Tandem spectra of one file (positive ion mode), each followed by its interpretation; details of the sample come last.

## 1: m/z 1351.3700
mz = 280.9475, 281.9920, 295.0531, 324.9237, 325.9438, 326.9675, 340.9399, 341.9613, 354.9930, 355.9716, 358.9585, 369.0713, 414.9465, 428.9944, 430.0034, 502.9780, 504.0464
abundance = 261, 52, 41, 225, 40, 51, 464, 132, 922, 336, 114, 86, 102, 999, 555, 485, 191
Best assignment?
Reads as siloxane background ion. This scan alone may not settle the call. tR 1579 s.

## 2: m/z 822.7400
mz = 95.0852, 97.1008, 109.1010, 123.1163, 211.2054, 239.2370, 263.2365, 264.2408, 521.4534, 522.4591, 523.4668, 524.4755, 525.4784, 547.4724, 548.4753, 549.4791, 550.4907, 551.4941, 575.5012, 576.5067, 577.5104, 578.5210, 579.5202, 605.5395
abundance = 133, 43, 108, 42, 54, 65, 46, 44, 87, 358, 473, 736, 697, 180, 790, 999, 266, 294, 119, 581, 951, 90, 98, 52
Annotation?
Best ion formula, uncertain: C51H98NO6+. What was isolated is the M+2 isotope of that ion. tR 1628 s.

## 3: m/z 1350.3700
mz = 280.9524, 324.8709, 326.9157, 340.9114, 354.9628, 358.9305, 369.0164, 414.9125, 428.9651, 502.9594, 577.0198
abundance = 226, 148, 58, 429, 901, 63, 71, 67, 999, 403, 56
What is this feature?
Reads as siloxane background ion. This scan alone may not settle the call. tR 1579 s.

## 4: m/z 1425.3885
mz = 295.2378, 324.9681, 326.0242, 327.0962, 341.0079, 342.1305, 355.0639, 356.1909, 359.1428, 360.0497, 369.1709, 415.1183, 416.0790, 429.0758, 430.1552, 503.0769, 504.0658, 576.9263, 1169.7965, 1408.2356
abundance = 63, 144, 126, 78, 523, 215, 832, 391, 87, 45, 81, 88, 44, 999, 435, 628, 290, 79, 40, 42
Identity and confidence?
Reads as siloxane background ion. This scan alone may not settle the call. tR 1596 s.

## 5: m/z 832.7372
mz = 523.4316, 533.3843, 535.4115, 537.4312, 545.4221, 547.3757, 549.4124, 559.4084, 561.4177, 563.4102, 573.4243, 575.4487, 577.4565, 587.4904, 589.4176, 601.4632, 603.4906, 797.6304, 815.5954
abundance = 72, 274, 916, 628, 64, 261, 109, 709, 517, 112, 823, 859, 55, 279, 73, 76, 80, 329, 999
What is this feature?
Best ion formula, uncertain: C52H98NO6+. Some main peaks are unassigned, so the spectrum may be mixed. tR 1620 s.

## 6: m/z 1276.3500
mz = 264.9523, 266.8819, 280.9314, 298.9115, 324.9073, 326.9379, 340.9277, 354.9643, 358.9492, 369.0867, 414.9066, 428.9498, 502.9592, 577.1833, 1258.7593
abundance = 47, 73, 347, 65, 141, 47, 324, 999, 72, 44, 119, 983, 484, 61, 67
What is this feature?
Reads as siloxane background ion. This scan alone may not settle the call. tR 1570 s.

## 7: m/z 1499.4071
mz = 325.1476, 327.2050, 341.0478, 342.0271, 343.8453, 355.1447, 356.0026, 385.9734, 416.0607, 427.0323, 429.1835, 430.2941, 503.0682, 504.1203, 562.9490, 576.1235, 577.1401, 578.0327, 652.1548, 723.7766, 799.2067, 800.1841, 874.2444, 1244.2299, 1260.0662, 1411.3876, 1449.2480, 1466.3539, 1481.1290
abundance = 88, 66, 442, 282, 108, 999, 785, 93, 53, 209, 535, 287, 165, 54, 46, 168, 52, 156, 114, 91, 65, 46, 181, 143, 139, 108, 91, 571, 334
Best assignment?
Reads as siloxane background ion. This scan alone may not settle the call. tR 1611 s.

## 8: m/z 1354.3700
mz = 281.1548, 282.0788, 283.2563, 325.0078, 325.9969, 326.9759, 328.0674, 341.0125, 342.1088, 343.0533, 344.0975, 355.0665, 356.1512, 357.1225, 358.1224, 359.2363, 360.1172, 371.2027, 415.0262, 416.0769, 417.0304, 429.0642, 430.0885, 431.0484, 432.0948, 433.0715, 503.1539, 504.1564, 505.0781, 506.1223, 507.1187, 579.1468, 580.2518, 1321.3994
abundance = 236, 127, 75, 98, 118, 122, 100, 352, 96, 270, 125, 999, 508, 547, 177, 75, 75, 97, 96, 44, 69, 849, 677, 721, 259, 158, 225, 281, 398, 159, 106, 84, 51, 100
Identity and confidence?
Reads as siloxane background ion. This scan alone may not settle the call. tR 1580 s.

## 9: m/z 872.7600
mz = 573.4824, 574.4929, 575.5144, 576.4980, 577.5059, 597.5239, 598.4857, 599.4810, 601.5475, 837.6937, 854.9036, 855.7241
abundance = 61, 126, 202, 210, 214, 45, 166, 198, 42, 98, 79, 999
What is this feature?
Composition C55H100NO6+; not identified further. What was isolated is the M+2 isotope of that ion. tR 1613 s.

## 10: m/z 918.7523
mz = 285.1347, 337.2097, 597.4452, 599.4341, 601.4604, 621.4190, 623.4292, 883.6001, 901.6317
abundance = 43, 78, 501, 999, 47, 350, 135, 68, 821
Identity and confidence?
Composition C59H100NO6+; not identified further. This scan alone may not settle the call. tR 1572 s.

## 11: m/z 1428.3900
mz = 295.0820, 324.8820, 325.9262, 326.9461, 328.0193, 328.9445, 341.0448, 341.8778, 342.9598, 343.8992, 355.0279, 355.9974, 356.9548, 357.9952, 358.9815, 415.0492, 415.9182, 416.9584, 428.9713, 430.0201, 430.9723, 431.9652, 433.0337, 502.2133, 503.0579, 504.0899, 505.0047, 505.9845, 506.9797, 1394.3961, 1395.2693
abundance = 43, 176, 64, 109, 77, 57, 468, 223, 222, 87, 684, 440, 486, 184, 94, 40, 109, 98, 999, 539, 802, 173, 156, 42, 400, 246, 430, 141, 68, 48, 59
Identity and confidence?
Reads as siloxane background ion. This scan alone may not settle the call. tR 1597 s.

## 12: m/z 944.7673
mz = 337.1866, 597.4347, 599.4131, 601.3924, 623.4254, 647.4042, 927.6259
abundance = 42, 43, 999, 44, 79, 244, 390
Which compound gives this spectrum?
Best ion formula, uncertain: C61H102NO6+. tR 1583 s.

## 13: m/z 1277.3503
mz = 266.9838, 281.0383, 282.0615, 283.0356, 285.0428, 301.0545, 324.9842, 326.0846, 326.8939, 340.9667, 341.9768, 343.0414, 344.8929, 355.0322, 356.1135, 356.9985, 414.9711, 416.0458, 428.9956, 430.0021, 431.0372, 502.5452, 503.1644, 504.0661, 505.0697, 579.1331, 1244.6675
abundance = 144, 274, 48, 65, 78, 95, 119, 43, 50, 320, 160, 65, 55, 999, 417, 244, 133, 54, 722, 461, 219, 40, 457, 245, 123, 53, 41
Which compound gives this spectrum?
Reads as siloxane background ion. This scan alone may not settle the call. tR 1570 s.

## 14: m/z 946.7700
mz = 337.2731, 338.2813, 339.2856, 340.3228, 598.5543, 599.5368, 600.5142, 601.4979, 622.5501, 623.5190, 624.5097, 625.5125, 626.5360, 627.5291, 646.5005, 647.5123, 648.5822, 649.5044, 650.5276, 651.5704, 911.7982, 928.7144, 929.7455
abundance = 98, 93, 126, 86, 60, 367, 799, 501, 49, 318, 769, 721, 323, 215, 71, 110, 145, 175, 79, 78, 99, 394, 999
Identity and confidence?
Best ion formula, uncertain: C61H102NO6+. What was isolated is the M+2 isotope of that ion. tR 1590 s.

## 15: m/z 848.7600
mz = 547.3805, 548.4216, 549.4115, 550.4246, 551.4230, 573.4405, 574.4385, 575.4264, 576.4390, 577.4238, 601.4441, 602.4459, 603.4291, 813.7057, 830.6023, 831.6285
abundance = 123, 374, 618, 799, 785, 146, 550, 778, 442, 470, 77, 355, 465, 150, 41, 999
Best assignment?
Best ion formula, uncertain: C53H100NO6+. What was isolated is the M+2 isotope of that ion. tR 1628 s.

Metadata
Organism: Homo sapiens
Acquired on: LTQ Velos ETD
Material: blood plasma
Clinical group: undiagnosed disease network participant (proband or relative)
Method: LC-MS/MS lipidomics, positive mode
Data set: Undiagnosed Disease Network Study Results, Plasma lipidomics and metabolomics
